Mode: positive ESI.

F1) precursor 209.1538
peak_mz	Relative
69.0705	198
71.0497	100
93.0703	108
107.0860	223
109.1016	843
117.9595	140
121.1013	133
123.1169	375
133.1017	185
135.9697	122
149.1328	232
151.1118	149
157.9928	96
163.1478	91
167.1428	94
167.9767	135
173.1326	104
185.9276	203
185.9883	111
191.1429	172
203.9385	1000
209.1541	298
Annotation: Ion formula C13H21O2+; adduct and structure open. Confidence 1.00. Observed at 5.5 min.
Peaks: 209.1541: C13H21O2+ precursor; 191.1429: C13H19O+ (loss of H2O); 173.1326: C13H17+ (loss of 2 H2O); 167.1428: C11H19O+ (loss of C2H2O); 163.1478: C12H19+ (loss of CH2O2); 151.1118: C10H15O+ (loss of C3H6O); 149.1328: C11H17+ (loss of C2H4O2); 133.1017: C10H13+ (loss of C3H8O2); 123.1169: C9H15+ (loss of C4H6O2); 121.1013: C9H13+ (loss of C4H8O2); 109.1016: C8H13+ (loss of C5H8O2); 107.0860: C8H11+ (loss of C5H10O2); 93.0703: C7H9+ (loss of C6H12O2); 71.0497: C4H7O+ (loss of C9H14O); 69.0705: C5H9+ (loss of C8H12O2)

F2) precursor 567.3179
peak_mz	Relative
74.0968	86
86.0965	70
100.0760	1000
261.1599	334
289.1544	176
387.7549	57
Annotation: Likely CC(C)CC(NC(=O)C(CCc1ccccc1)NC(=O)CN1CCOCC1)C(=O)NC(Cc1ccccc1)C(=O)O or a close isomer (C31H42N4O6, [M+H]+). Confidence 0.72. Observed at 5.7 min.
Structure candidates for C31H42N4O6 [M+H]+, most likely first: CC(C)CC(NC(=O)C(CCc1ccccc1)NC(=O)CN1CCOCC1)C(=O)NC(Cc1ccccc1)C(=O)O (72%); other (28%)
Peaks: 289.1544: C16H21N2O3+; 261.1599: C15H21N2O2+; 100.0760: C5H10NO+; 86.0965: C5H12N+; 74.0968: C4H12N+

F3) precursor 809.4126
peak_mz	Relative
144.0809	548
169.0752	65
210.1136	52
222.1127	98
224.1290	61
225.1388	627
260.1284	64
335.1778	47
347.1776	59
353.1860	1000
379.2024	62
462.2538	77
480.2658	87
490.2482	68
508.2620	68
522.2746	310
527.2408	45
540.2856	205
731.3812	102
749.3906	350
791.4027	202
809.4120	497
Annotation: Tentatively C=CC1(O)CC2CN(CCc3c([nH]c4ccccc34)C(C(=O)OC)(c3cc4c(cc3OC)N(C)C3C(O)(C(=O)OC)C(OC(C)=O)C5(CC)C=CCN6CCC43C65)C2)C1 or a related isomer (C46H56N4O9, [M+H]+). Confidence 0.52. Observed at 4.4 min.
Structure candidates for C46H56N4O9 [M+H]+, most likely first: Leurosine, CCC12CN3CCc4c([nH]c5ccccc45)C(C(=O)OC)(c4cc5c(cc4OC)N(C)C4C(O)(C(=O)OC)C(OC(C)=O)C6(CC)C=CCN7CCC54C76)CC(C3)C1O2 (19%); C=CC1(O)CC2CN(CCc3c([nH]c4ccccc34)C(C(=O)OC)(c3cc4c(cc3OC)N(C)C3C(O)(C(=O)OC)C(OC(C)=O)C5(CC)C=CCN6CCC43C65)C2)C1 (5%); CCC1(O)CC2CC(C(=O)OC)(c3cc4c(cc3OC)N(C)C3C(O)(C(=O)OC)C(OC(C)=O)C5(CC)C=CCN6CCC43C65)n3c4c(c5ccccc53)CCN(C1)C42 (4%); Catharanthamine, CCC12CC3CN(CCc4c([nH]c5ccccc45)C(C(=O)OC)(c4cc5c(cc4OC)N(C)C4C(O)(C(=O)OC)C(OC(C)=O)C6(CC)C=CCN7CCC54C76)C3O1)C2 (3%); other (69%)
Peaks: 809.4120: C46H57N4O9+ precursor; 791.4027: C46H55N4O8+ (loss of H2O); 749.3906: C44H53N4O7+ (loss of C2H4O2); 731.3812: C44H51N4O6+ (loss of C2H6O3); 540.2856: C33H38N3O4+; 527.2408: C28H35N2O8+; 522.2746: C33H36N3O3+; 490.2482: C32H32N3O2+; 480.2658: C31H34N3O2+; 462.2538: C31H32N3O+; 379.2024: C23H27N2O3+; 353.1860: C21H25N2O3+; 347.1776: C10H27N4O9+; 260.1284: C15H18NO3+; 225.1388: C15H17N2+; 224.1290: C12H18NO3+; 222.1127: C12H16NO3+; 210.1136: C11H16NO3+; 144.0809: C10H10N+

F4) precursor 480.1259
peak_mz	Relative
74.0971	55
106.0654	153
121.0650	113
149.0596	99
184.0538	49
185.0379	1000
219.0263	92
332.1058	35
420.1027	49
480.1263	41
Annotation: Small ions: 121.0650 C8H9O+, 106.0654 C7H8N+. Formula candidates: C21H26N3O6S2+, score 0.31. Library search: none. Observed at 6.0 min.

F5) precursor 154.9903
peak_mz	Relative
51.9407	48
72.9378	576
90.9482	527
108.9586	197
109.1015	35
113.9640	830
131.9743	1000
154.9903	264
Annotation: Reads as inorganic or metal-containing ion. Confidence 0.80. Observed at 4.6 min.

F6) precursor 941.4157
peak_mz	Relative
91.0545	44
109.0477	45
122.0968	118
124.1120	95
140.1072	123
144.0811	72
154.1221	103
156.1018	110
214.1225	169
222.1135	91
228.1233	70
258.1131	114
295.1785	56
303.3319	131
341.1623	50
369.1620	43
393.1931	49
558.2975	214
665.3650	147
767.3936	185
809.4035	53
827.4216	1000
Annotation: Small ions: 156.1018 C8H14NO2+, 144.0811 C10H10N+, 140.1072 C8H14NO+, 124.1120 C8H14N+, 122.0968 C8H12N+. Formula: undetermined. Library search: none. Observed at 5.2 min.

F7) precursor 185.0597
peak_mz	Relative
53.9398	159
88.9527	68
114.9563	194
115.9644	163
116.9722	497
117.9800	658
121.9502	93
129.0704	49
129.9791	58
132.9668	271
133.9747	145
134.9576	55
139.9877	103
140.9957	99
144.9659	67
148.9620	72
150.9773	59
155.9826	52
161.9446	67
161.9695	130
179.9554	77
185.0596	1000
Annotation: Ion formula C12H9O2+; adduct and structure open. This scan alone may not settle the call. Some main peaks are unassigned, so the spectrum may be mixed. Observed at 5.9 min.

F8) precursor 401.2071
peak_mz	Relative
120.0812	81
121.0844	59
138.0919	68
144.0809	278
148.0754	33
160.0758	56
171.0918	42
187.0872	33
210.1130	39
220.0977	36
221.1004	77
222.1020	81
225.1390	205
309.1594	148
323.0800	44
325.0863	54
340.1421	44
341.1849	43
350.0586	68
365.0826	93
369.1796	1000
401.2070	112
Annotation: C22H29N2O5+; most likely C22H28N2O5 as [M+H]+. No structure assigned. Observed at 4.8 min.

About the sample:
Acquired on: Q Exactive HF
Preparation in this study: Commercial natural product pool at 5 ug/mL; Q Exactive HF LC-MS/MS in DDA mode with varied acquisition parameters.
Material: commercial natural products pool
Dose: 5 ug/mL
Method: DDA, AGC target 1E6
Title: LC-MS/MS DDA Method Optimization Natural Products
Tags: Natural compounds, Parameters, DDA
